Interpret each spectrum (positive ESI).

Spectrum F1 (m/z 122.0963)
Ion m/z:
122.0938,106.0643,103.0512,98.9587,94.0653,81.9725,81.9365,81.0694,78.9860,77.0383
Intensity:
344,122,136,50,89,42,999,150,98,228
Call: Ion formula probably C8H12N+. A better scan would help confirm this. Some main peaks are unassigned, so the spectrum may be mixed. Observed at 361 s.

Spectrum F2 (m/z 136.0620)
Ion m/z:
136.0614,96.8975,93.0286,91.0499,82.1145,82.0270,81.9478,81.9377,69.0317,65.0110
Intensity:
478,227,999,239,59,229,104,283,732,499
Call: Ion formula probably C5H6N5+. Some main peaks are unassigned, so the spectrum may be mixed. Observed at 380 s.

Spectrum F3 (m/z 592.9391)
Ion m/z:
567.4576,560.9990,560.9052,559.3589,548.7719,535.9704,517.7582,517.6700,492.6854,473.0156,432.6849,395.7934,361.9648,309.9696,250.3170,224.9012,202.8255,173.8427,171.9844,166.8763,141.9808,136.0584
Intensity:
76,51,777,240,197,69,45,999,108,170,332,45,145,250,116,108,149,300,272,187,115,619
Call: Reads as inorganic or metal-containing ion. Confidence 0.65. Observed at 380 s.

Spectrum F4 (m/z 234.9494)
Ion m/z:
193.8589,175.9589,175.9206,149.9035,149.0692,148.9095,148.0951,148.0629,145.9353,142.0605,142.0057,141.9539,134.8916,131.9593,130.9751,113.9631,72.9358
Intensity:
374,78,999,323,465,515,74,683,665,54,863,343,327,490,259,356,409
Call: Reads as inorganic or metal-containing ion. Confidence 0.65. Observed at 339 s.

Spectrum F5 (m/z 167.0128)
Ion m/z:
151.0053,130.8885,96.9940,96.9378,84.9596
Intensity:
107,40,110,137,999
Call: Reads as inorganic or metal-containing ion. Confidence 0.65. Observed at 336 s.

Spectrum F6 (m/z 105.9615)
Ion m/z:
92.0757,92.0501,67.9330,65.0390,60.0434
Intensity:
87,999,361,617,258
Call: Formula: undetermined. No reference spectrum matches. Observed at 375 s.

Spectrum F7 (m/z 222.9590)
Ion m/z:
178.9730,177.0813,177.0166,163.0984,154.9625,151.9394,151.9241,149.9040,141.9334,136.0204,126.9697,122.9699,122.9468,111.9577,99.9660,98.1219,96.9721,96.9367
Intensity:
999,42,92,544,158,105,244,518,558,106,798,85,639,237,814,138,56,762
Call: Reads as inorganic or metal-containing ion. Confidence 0.65. Observed at 351 s.

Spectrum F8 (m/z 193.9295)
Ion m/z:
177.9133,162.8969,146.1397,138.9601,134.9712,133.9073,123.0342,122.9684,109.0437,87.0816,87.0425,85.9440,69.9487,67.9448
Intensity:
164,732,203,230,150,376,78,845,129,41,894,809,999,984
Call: Reads as inorganic or metal-containing ion. Confidence 0.65. Observed at 369 s.

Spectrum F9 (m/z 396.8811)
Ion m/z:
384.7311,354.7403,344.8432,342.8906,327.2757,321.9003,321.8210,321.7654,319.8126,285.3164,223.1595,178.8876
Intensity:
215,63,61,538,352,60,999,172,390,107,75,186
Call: Reads as inorganic or metal-containing ion. Confidence 0.65. Observed at 364 s.

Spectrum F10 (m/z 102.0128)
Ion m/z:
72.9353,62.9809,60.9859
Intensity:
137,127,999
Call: Reads as inorganic or metal-containing ion. A better scan would help confirm this. Confidence 0.76. Observed at 356 s.

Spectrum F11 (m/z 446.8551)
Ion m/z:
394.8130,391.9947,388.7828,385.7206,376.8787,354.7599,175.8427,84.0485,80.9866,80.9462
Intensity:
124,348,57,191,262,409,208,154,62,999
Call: Reads as inorganic or metal-containing ion. Confidence 0.65. Observed at 372 s.

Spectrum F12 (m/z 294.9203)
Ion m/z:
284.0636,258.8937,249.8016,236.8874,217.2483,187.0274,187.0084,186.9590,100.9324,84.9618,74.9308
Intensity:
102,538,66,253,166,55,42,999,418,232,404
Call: Reads as inorganic or metal-containing ion. Confidence 0.65. Observed at 364 s.

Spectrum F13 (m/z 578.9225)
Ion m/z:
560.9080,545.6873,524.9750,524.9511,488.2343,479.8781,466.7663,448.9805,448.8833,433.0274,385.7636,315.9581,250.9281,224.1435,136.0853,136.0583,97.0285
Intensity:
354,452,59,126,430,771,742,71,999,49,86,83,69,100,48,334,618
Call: Reads as inorganic or metal-containing ion. Confidence 0.65. Observed at 380 s.

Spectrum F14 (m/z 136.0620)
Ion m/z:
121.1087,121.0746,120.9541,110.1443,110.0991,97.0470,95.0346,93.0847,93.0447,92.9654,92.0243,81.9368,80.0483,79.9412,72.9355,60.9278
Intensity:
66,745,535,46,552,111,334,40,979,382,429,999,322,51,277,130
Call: Ion formula probably C5H6N5+. Some main peaks are unassigned, so the spectrum may be mixed. Observed at 347 s.

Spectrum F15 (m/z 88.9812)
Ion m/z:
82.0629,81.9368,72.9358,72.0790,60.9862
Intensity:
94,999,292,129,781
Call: Reads as inorganic or metal-containing ion. A better scan would help confirm this. Confidence 0.76. Observed at 342 s.

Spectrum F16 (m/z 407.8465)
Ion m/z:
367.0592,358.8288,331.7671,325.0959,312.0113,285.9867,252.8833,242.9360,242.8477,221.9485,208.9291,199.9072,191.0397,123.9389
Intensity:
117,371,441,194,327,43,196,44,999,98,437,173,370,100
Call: Reads as inorganic or metal-containing ion. Confidence 0.65. Observed at 370 s.

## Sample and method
Source: Homo sapiens
MS platform: 6540 Q-TOF LC/MS
Material: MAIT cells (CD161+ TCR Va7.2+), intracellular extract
Treatment: IL-12/IL-18 cytokines
Time: 16 h
Data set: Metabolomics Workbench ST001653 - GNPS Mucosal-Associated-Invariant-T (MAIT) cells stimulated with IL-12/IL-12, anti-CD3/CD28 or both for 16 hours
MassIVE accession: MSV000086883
